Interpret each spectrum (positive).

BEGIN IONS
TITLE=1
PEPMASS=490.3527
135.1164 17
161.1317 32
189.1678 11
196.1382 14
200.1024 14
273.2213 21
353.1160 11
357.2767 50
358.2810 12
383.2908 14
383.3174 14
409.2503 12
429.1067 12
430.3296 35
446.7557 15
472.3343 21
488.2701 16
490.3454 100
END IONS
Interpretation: Precursor loses C2H4O2 to 430.3296. By mass alone: 161.1317 C12H17+, 135.1164 C10H15+. Eluted at 4.5 min.

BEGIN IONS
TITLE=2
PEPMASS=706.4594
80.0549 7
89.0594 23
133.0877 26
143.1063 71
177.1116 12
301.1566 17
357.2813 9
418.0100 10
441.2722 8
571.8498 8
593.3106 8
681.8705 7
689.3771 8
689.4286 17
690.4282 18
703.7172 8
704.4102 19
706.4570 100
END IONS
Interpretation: Tentative composition C32H68NO15+. A better scan would help confirm this. (p = 0.77). Eluted at 4.5 min.
Fragment ions: 89.0594 C4H9O2+; 143.1063 C8H15O2+; 689.4286 C32H65O15+; 690.4282 C31H64NO15+; 706.4570 C32H68NO15+ precursor

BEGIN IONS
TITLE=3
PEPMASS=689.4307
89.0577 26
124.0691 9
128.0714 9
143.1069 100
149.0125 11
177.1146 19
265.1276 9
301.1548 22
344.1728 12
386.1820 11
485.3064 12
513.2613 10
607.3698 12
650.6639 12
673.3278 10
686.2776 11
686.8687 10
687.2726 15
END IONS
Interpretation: Tentative composition C32H65O15+. Another ion of the same compound would help confirm this. Some main peaks are unassigned, so the spectrum may be mixed. Eluted at 4.5 min.

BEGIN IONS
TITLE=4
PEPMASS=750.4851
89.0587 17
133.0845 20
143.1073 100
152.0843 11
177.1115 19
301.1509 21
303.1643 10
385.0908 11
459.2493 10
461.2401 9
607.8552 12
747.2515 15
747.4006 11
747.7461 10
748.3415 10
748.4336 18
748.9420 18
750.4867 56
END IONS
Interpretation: Tentative composition C34H72NO16+. A better scan would help confirm this. (p = 0.87). Eluted at 4.5 min.
Fragment ions: 89.0587 C4H9O2+; 143.1073 C8H15O2+; 301.1509 C14H23NO6+•; 750.4867 C34H72NO16+ precursor

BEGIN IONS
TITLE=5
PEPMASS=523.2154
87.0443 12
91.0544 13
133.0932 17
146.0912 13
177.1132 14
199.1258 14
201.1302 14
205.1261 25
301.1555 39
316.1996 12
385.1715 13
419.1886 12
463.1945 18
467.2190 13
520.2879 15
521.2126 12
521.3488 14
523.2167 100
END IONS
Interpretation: Tentative composition C24H36NaO11+. A better scan would help confirm this. Some main peaks are unassigned, so the spectrum may be mixed. Eluted at 4.5 min.

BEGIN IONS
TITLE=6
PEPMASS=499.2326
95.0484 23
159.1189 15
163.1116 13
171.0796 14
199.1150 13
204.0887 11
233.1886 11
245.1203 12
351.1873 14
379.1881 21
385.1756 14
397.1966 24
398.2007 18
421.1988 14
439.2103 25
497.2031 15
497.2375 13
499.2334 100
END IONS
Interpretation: Composition C28H35O8+; not identified further. A better scan would help confirm this. Eluted at 4.5 min.

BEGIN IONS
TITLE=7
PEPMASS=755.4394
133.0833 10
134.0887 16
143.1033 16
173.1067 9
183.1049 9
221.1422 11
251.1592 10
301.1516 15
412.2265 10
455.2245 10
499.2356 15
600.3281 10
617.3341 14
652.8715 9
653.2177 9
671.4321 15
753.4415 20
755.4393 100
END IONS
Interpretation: Tentative composition C34H68NaO16+. Another ion of the same compound would help confirm this. Eluted at 4.5 min.

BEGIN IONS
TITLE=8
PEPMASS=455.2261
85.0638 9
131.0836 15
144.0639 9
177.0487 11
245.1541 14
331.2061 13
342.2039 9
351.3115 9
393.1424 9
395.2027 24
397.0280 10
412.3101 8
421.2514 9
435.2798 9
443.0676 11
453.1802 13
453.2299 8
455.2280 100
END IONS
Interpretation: No annotation. Eluted at 4.5 min.

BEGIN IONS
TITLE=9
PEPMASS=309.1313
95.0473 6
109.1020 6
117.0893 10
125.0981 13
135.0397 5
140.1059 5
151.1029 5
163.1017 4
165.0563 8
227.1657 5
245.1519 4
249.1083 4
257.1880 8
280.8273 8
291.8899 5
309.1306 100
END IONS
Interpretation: Tentative composition C14H22NaO6+. A better scan would help confirm this. Eluted at 4.5 min.

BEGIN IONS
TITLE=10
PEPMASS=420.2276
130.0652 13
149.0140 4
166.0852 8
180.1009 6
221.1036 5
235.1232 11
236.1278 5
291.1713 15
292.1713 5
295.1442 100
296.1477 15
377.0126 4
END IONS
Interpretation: Tentative composition C25H30N3O3+. (p = 0.82). Eluted at 4.5 min.
Fragment ions: 130.0652 C9H8N+; 166.0852 C9H12NO2+; 180.1009 C10H14NO2+; 235.1232 C16H15N2+; 295.1442 C18H19N2O2+

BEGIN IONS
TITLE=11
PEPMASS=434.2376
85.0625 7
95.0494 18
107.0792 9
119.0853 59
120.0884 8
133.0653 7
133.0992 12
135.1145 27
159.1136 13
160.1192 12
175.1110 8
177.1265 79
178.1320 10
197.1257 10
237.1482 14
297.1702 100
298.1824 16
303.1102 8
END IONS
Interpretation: Tentative composition C20H36NO9+. A better scan would help confirm this. (p = 0.82). Eluted at 4.6 min.
Fragment ions: 95.0494 C6H7O+; 119.0853 C9H11+; 133.0653 C9H9O+; 175.1110 C12H15O+; 177.1265 C12H17O+; 237.1482 C14H21O3+; 297.1702 C16H25O5+

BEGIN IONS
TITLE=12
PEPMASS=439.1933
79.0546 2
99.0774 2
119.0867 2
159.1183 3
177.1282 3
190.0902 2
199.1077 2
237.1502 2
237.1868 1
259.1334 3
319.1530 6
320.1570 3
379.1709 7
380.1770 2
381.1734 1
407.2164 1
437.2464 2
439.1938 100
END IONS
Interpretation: Composition C20H32NaO9+; not identified further. A better scan would help confirm this. Eluted at 4.6 min.

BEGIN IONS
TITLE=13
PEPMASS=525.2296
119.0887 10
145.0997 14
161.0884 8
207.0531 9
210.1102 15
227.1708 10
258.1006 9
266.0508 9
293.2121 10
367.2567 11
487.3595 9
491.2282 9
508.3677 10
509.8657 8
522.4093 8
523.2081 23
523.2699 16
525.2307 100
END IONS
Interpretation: Tentative composition C24H38NaO11+. A better scan would help confirm this. Eluted at 4.6 min.

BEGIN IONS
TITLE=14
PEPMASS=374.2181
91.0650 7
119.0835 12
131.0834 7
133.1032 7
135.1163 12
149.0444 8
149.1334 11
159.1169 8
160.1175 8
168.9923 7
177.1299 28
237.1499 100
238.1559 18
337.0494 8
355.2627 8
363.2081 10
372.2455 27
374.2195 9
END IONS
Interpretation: Composition C18H32NO7+; not identified further. A better scan would help confirm this. Eluted at 4.6 min.

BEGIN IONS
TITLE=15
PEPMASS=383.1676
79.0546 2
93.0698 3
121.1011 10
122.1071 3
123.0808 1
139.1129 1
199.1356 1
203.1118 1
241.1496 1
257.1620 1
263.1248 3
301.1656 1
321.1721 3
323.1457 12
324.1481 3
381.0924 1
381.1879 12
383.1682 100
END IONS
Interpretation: C17H28NaO8+; most likely C17H28O8 as [M+Na]+. No structure assigned. (p = 0.94). Eluted at 4.6 min.
Fragment ions: 79.0546 C6H7+; 93.0698 C7H9+; 121.1011 C9H13+; 123.0808 C8H11O+; 263.1248 C13H20NaO4+; 323.1457 C15H24NaO6+; 383.1682 C17H28NaO8+ precursor
Structure candidates for C17H28O8 [M+Na]+, most likely first: 4,6,8-triacetyloxynonan-2-yl acetate, CC(=O)OC(C)CC(CC(CC(C)OC(C)=O)OC(C)=O)OC(C)=O 0.25; [5-acetyloxy-3,3-bis(2-acetyloxyethyl)pentyl] acetate, CC(=O)OCCC(CCOC(C)=O)(CCOC(C)=O)CCOC(C)=O 0.23; [(2R,3R,4R,5S)-3,4,5-triacetyloxynonan-2-yl] acetate, CCCCC(OC(C)=O)C(OC(C)=O)C(OC(C)=O)C(C)OC(C)=O 0.08; something else 0.44

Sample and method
Organism: Homo sapiens
MS platform: maXis
Study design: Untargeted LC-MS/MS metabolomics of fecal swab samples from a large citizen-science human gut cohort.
Clinical group: healthy
Extract: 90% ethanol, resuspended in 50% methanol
Material: feces
Title: AmericanGut3K dataset
Accession: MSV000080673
